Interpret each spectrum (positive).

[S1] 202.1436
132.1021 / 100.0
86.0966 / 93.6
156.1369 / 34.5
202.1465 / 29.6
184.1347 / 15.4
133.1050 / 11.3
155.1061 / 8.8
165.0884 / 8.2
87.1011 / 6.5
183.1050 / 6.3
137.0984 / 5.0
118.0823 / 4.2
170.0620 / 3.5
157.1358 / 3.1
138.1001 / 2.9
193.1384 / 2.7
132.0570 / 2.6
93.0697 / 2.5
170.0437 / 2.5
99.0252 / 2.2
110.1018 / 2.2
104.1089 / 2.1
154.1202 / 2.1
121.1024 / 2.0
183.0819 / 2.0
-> C10H20NO3+; most likely C10H19NO3 as [M+H]+. No structure assigned. Class: Carboxylic acids and derivatives. This scan alone may not settle the call. Observed at 2.8 min.
Assigned peaks: m/z 156.1369 C9H18NO+; m/z 155.1061 C9H15O2+; m/z 132.1021 C6H14NO2+; m/z 86.0966 C5H12N+

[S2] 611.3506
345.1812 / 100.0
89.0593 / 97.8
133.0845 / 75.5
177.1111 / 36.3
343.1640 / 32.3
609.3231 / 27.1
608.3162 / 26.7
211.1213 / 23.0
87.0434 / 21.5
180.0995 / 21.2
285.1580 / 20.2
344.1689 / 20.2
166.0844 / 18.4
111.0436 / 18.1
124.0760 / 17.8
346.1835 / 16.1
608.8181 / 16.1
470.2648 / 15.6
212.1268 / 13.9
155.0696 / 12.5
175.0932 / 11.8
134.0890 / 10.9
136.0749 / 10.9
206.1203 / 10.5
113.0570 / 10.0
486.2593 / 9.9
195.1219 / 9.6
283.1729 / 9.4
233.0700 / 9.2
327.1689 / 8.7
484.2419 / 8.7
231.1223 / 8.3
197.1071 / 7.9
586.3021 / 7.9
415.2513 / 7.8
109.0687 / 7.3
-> Tentative composition C34H52NaO8+. This scan alone may not settle the call. Observed at 2.7 min.
Assigned peaks: m/z 345.1812 C22H26NaO2+; m/z 283.1729 C12H27O7+; m/z 231.1223 C11H19O5+; m/z 195.1219 C8H19O5+; m/z 155.0696 C8H11O3+; m/z 113.0570 C4H10NaO2+; m/z 111.0436 C6H7O2+; m/z 87.0434 C4H7O2+

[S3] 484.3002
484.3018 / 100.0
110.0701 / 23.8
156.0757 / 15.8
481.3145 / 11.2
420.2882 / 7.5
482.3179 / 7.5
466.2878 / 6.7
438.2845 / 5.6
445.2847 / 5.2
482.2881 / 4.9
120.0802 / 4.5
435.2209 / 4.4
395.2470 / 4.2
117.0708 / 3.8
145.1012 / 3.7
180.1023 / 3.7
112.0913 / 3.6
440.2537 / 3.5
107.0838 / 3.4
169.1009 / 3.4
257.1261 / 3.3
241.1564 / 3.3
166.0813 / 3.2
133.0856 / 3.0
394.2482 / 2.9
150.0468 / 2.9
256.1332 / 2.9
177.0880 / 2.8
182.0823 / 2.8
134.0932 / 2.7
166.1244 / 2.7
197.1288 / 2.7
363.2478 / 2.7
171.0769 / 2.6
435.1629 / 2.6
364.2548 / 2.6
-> Mass differences fit H2O to 466.2878. Fragments with one fitting formula: 169.1009 C13H13+, 156.0757 C6H10N3O2+, 145.1012 C11H13+, 120.0802 C8H10N+, 110.0701 C5H8N3+. Possible markers: 120.0802 (phenylalanine immonium), 110.0701 (histidine immonium). Observed at 2.7 min.

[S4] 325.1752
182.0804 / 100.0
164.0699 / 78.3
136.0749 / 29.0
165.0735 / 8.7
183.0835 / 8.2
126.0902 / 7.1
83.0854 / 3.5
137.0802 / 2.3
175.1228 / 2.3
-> Tentative composition C16H25N2O5+. This scan alone may not settle the call. Observed at 2.6 min.
Assigned peaks: m/z 182.0804 C9H12NO3+; m/z 164.0699 C9H10NO2+; m/z 136.0749 C8H10NO+; m/z 126.0902 C7H12NO+

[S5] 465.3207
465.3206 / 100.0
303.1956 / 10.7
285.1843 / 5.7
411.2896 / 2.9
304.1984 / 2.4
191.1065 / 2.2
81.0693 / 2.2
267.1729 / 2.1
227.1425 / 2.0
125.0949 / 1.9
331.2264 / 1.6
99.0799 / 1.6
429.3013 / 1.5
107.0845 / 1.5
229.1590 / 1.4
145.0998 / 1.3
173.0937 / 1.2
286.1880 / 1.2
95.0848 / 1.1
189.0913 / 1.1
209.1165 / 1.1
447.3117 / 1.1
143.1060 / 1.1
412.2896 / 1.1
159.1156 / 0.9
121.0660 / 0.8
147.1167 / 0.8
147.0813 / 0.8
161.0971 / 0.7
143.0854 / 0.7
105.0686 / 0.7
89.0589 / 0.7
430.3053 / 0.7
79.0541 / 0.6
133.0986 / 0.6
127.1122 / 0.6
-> Tentatively Ecdysone, CC(C(O)CCC(C)(C)O)C1CCC2(O)C3=CC(=O)C4CC(O)C(O)CC4(C)C3CCC12C or a related isomer (C27H44O6, [M+H]+). Class: Steroids and steroid derivatives. Observed at 2.7 min.
Chance of each structure for C27H44O6 [M+H]+: CC(C)(O)CCC(O)C(C)(O)C1CCC2C3=CC(=O)C4CC(O)C(O)CC4(C)C3CCC21C 14%; Ecdysone, CC(C(O)CCC(C)(C)O)C1CCC2(O)C3=CC(=O)C4CC(O)C(O)CC4(C)C3CCC12C 5%; 2-Deoxy-20-hydroxyecdysone, CC(C)(O)CCC(O)C(C)(O)C1CCC2(O)C3=CC(=O)C4CC(O)CCC4(C)C3CCC12C 3%; none of these 78%
Assigned peaks: m/z 465.3206 C27H45O6+ precursor; m/z 411.2896 C27H39O3+; m/z 331.2264 C21H31O3+; m/z 303.1956 C19H27O3+; m/z 229.1590 C16H21O+; m/z 227.1425 C16H19O+; m/z 209.1165 C12H17O3+; m/z 191.1065 C12H15O2+; m/z 189.0913 C12H13O2+; m/z 159.1156 C12H15+; m/z 147.1167 C11H15+; m/z 145.0998 C11H13+; m/z 143.1060 C8H15O2+; m/z 143.0854 C11H11+; m/z 127.1122 C8H15O+; m/z 125.0949 C8H13O+; m/z 107.0845 C8H11+; m/z 105.0686 C8H9+; m/z 99.0799 C6H11O+; m/z 95.0848 C7H11+; m/z 81.0693 C6H9+; m/z 79.0541 C6H7+

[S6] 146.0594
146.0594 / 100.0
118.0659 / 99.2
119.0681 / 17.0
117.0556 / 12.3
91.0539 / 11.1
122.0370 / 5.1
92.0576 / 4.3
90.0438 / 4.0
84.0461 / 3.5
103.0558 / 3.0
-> Tentative composition C9H8NO+. This scan alone may not settle the call. Observed at 2.6 min.

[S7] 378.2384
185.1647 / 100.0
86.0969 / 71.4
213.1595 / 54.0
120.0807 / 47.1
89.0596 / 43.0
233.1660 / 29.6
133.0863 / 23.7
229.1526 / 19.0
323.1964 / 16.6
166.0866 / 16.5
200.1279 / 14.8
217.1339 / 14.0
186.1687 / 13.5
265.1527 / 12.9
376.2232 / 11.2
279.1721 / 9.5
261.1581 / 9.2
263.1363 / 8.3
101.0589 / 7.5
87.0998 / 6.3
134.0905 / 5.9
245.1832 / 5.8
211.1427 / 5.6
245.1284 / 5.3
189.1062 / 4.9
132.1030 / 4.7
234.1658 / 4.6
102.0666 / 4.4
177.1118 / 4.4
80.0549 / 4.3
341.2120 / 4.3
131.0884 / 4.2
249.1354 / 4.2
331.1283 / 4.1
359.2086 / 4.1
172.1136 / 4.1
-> Tentatively Val-Leu-Phe, CC(C)CC(NC(=O)C(N)C(C)C)C(=O)NC(Cc1ccccc1)C(=O)O or a related isomer (C20H31N3O4, [M+H]+). Observed at 2.6 min.
Assigned peaks: m/z 323.1964 C17H27N2O4+; m/z 265.1527 C14H21N2O3+; m/z 263.1363 C14H19N2O3+; m/z 261.1581 C15H21N2O2+; m/z 245.1284 C14H17N2O2+; m/z 229.1526 C11H21N2O3+; m/z 217.1339 C13H17N2O+; m/z 213.1595 C11H21N2O2+; m/z 211.1427 C11H19N2O2+; m/z 200.1279 C10H18NO3+; m/z 185.1647 C10H21N2O+; m/z 166.0866 C9H12NO2+; m/z 120.0807 C8H10N+; m/z 102.0666 C3H8N3O+; m/z 101.0589 C5H9O2+; m/z 86.0969 C5H12N+

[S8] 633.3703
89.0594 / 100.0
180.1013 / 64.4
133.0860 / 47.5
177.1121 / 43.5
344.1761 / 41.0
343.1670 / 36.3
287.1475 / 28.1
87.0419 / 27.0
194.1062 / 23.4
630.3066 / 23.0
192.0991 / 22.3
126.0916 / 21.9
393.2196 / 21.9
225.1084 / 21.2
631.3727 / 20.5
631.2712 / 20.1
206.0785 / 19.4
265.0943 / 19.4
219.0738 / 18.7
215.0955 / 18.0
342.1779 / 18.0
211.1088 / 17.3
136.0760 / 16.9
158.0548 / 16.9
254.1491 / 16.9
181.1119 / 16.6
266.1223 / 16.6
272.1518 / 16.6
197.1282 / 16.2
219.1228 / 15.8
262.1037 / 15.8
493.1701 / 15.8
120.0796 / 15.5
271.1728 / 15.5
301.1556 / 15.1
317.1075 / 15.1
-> Fragments with one fitting formula: 136.0760 C8H10NO+, 133.0860 C6H13O3+, 126.0916 C7H12NO+, 120.0796 C8H10N+, 89.0594 C4H9O2+. Possible markers: 136.0760 (tyrosine immonium), 133.0860 (polyethylene glycol unit), 120.0796 (phenylalanine immonium). Observed at 2.8 min.

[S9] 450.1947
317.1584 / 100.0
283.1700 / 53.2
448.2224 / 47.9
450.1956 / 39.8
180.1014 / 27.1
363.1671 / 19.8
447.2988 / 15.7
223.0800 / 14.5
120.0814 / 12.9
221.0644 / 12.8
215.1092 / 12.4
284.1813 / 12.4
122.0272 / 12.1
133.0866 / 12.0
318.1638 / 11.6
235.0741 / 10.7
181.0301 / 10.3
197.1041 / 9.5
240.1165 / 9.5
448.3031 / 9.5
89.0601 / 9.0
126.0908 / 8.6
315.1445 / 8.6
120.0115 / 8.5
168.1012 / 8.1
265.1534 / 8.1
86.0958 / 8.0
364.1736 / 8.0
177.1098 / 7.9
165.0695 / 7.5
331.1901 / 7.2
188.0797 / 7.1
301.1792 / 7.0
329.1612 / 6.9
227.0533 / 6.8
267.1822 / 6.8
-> Ion formula C23H32NO6S+; adduct and structure open. This scan alone may not settle the call. Observed at 2.7 min.

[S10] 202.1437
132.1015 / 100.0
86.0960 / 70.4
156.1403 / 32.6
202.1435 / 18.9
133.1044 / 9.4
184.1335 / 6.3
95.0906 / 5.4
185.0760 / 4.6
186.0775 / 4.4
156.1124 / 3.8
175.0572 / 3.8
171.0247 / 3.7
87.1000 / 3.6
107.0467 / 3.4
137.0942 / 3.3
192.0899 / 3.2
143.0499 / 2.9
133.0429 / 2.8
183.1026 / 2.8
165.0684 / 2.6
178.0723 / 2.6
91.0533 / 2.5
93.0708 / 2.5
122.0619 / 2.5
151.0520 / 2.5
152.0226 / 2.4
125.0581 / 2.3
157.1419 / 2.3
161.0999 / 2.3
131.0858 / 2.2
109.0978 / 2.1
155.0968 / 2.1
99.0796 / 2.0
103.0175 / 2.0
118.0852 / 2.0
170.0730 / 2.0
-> C10H20NO3+; most likely C10H19NO3 as [M+H]+. No structure assigned. Class: Carboxylic acids and derivatives. This scan alone may not settle the call. Observed at 2.8 min.
Assigned peaks: m/z 202.1435 C10H20NO3+ precursor; m/z 184.1335 C10H18NO2+; m/z 132.1015 C6H14NO2+; m/z 86.0960 C5H12N+

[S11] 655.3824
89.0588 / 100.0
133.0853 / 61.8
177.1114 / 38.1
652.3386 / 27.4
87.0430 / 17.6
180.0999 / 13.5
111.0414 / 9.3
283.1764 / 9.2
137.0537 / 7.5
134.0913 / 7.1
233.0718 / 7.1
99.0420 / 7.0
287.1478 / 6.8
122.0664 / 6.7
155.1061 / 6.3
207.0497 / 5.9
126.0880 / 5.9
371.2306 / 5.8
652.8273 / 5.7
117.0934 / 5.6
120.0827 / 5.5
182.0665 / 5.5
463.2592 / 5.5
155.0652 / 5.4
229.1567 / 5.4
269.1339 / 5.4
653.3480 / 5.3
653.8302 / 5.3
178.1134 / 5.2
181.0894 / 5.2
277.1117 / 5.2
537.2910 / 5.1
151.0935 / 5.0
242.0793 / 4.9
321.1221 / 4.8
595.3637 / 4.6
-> Fragments with one fitting formula: 89.0588 C4H9O2+, 87.0430 C4H7O2+. Possible markers: 89.0588 (polyethylene glycol unit). Observed at 2.8 min.

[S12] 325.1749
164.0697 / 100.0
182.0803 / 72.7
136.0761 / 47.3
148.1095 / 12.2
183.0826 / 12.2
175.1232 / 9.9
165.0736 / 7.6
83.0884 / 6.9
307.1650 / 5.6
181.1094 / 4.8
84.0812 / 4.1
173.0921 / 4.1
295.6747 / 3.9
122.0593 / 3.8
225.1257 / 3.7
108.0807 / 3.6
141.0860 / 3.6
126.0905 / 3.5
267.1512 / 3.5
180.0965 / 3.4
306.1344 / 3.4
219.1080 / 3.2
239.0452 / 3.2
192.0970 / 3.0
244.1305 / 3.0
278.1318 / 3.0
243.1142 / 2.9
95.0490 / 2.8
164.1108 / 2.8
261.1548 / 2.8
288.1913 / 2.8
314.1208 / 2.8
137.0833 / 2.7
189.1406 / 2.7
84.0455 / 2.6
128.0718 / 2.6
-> Tentative composition C16H25N2O5+. This scan alone may not settle the call. Observed at 2.6 min.
Assigned peaks: m/z 307.1650 C16H23N2O4+; m/z 182.0803 C9H12NO3+; m/z 175.1232 C11H15N2+; m/z 173.0921 C7H13N2O3+; m/z 164.0697 C9H10NO2+; m/z 136.0761 C8H10NO+; m/z 84.0812 C5H10N+

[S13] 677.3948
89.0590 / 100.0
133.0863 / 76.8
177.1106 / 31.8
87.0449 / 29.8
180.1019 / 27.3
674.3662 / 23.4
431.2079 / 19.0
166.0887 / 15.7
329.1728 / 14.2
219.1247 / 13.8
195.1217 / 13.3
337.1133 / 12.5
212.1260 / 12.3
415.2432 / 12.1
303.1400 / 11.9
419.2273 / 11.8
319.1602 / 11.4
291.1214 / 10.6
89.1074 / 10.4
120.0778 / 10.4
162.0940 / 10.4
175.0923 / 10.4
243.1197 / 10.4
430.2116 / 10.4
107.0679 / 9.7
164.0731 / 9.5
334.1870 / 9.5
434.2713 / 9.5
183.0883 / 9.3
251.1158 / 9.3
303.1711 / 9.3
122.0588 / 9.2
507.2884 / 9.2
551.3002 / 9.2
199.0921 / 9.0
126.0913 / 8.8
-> Fragments with one fitting formula: 133.0863 C6H13O3+, 126.0913 C7H12NO+, 89.1074 C4H13N2+, 89.0590 C4H9O2+. Possible markers: 133.0863 (polyethylene glycol unit), 89.0590 (polyethylene glycol unit). Observed at 2.8 min.

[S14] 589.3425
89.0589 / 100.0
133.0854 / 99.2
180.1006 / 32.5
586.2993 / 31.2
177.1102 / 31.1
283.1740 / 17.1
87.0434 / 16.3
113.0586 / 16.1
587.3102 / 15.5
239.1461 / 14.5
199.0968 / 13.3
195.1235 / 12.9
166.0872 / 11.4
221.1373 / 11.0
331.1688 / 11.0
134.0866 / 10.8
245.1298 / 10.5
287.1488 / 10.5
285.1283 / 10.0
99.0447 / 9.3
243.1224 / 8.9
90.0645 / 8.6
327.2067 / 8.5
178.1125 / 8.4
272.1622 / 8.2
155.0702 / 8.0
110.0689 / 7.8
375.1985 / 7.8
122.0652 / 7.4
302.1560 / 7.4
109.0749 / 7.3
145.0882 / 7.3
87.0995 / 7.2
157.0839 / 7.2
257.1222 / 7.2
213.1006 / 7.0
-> Fragments with one fitting formula: 155.0702 C8H11O3+, 109.0749 C6H9N2+, 99.0447 C5H7O2+, 89.0589 C4H9O2+, 87.0434 C4H7O2+. Possible markers: 89.0589 (polyethylene glycol unit). Observed at 2.7 min.

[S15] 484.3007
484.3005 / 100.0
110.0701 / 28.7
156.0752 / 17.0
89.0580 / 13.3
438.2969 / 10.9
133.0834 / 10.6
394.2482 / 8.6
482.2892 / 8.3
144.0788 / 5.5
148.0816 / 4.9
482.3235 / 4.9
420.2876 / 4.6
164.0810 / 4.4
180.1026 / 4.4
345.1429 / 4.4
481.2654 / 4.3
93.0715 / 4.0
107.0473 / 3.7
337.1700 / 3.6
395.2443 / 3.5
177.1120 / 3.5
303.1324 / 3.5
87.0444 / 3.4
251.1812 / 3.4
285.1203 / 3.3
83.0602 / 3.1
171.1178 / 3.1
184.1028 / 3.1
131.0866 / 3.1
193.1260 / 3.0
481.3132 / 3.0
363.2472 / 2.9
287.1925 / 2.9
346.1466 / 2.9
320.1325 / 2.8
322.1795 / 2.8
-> Tentative composition C24H42N3O7+. The call may need more than this one scan. Observed at 2.7 min.
Assigned peaks: m/z 484.3005 C24H42N3O7+ precursor; m/z 438.2969 C23H40N3O5+; m/z 394.2482 C24H32N3O2+; m/z 363.2472 C17H35N2O6+; m/z 322.1795 C21H24NO2+; m/z 285.1203 C13H19NO6+•; m/z 164.0810 C8H10N3O+; m/z 156.0752 C6H10N3O2+; m/z 110.0701 C5H8N3+; m/z 107.0473 C5H5N3+•; m/z 87.0444 C4H7O2+; m/z 83.0602 C4H7N2+

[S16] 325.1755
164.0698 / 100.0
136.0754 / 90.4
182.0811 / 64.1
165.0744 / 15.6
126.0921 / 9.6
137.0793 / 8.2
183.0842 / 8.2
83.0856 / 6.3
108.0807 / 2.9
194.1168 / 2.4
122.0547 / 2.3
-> Tentative composition C16H25N2O5+. This scan alone may not settle the call. Observed at 2.6 min.
Assigned peaks: m/z 182.0811 C9H12NO3+; m/z 164.0698 C9H10NO2+; m/z 136.0754 C8H10NO+; m/z 83.0856 C6H11+

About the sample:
Species: Homo sapiens
MS platform: maXis
Study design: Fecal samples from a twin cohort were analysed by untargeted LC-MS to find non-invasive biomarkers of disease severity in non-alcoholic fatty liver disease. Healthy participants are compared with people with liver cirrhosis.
Clinical group: healthy
Method: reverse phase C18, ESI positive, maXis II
Material: feces
Extract: methanol-water (1:1)
Study: twin study
